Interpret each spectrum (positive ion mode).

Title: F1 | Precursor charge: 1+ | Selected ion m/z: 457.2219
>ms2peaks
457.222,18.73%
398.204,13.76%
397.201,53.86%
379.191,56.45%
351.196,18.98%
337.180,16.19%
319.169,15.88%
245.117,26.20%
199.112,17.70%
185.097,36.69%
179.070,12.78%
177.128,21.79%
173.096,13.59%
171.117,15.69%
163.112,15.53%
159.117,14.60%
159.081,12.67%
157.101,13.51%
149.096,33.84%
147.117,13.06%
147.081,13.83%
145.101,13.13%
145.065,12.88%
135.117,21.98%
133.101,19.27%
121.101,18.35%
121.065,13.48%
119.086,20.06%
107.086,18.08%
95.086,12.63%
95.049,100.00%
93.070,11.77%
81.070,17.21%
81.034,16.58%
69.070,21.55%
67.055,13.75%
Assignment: C26H33O7+; most likely C26H32O7 as [M+H]+. No structure assigned. Estimated probability 0.77. It comes off at 3.9 min.
Peaks:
- 457.222 precursor
- 397.201 C24H29O5+ loss of C2H4O2
- 379.191 C24H27O4+ loss of C2H6O3
- 351.196 C23H27O3+ loss of C3H6O4
- 337.180 C22H25O3+ loss of C4H8O4
- 319.169 C22H23O2+ loss of C4H10O5
- 245.117 C15H17O3+
- 199.112 C14H15O+
- 185.097 C13H13O+
- 179.070 C10H11O3+
- 177.128 C12H17O+
- 173.096 C12H13O+
- 171.117 C13H15+
- 163.112 C11H15O+
- 159.117 C12H15+
- 159.081 C11H11O+
- 157.101 C12H13+
- 149.096 C10H13O+
- 147.117 C11H15+
- 147.081 C10H11O+
- 145.101 C11H13+
- 145.065 C10H9O+
- 135.117 C10H15+
- 133.101 C10H13+
- 121.101 C9H13+
- 121.065 C8H9O+
- 119.086 C9H11+
- 107.086 C8H11+
- 95.086 C7H11+
- 95.049 C6H7O+
- 93.070 C7H9+
- 81.070 C6H9+
- 81.034 C5H5O+
- 69.070 C5H9+
- 67.055 C5H7+

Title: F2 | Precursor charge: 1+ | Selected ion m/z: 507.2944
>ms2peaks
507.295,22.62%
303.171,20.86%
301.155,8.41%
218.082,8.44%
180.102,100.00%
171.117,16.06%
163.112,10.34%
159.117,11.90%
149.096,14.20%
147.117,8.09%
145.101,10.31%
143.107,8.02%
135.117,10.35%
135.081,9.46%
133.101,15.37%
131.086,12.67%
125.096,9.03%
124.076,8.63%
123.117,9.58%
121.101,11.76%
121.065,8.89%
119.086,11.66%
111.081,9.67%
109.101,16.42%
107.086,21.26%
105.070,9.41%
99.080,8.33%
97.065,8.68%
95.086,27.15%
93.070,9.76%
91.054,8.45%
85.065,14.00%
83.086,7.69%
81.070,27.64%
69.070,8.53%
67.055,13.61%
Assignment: By mass alone: 171.117 C13H15+, 163.112 C11H15O+, 159.117 C12H15+, 149.096 C10H13O+, 147.117 C11H15+, 145.101 C11H13+, 143.107 C8H15O2+, 135.117 C10H15+, 135.081 C9H11O+, 133.101 C10H13+, 131.086 C10H11+, 125.096 C8H13O+, 124.076 C7H10NO+, 123.117 C9H15+, 121.101 C9H13+, 121.065 C8H9O+, 119.086 C9H11+, 111.081 C7H11O+, 109.101 C8H13+, 107.086 C8H11+, 105.070 C8H9+, 99.080 C6H11O+, 97.065 C6H9O+, 95.086 C7H11+, 93.070 C7H9+, 91.054 C7H7+, 85.065 C5H9O+, 83.086 C6H11+, 81.070 C6H9+, 69.070 C5H9+, 67.055 C5H7+. It comes off at 3.9 min.

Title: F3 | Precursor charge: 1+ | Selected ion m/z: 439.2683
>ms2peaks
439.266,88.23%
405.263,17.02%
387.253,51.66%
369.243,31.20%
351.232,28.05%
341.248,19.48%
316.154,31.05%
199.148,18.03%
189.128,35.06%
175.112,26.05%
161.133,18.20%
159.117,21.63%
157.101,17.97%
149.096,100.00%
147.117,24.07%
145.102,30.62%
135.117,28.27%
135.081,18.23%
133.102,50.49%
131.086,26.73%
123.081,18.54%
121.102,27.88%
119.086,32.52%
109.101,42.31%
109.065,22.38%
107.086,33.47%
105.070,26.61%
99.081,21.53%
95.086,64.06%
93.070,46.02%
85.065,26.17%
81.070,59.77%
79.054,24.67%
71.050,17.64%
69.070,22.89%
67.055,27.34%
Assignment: Candidate ion formulas, none certain: C24H39O7+ (score 0.52, explains 96%). Assuming C24H39O7+: main product ions: 341.248 C23H33O2+, 199.148 C15H19+, 189.128 C13H17O+, 175.112 C12H15O+, 161.133 C12H17+, 159.117 C12H15+, 157.101 C12H13+, 149.096 C10H13O+, 147.117 C11H15+, 145.102 C11H13+, 135.117 C10H15+, 135.081 C9H11O+, 133.102 C10H13+, 131.086 C10H11+, 123.081 C8H11O+, 121.102 C9H13+, 119.086 C9H11+, 109.101 C8H13+, 109.065 C7H9O+, 107.086 C8H11+, 105.070 C8H9+, 99.081 C6H11O+, 95.086 C7H11+, 93.070 C7H9+, 85.065 C5H9O+, 81.070 C6H9+, 79.054 C6H7+, 71.050 C4H7O+, 69.070 C5H9+, 67.055 C5H7+. It comes off at 4.0 min.

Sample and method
Organism or sample type: Homo sapiens
Acquired on: Q Exactive
Preparation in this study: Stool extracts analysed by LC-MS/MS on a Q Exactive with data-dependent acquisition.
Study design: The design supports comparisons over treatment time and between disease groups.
Time: week 2
Material: feces
Clinical group: ulcerative colitis
Data set: Untargeted Metabolomics Samples UCSD
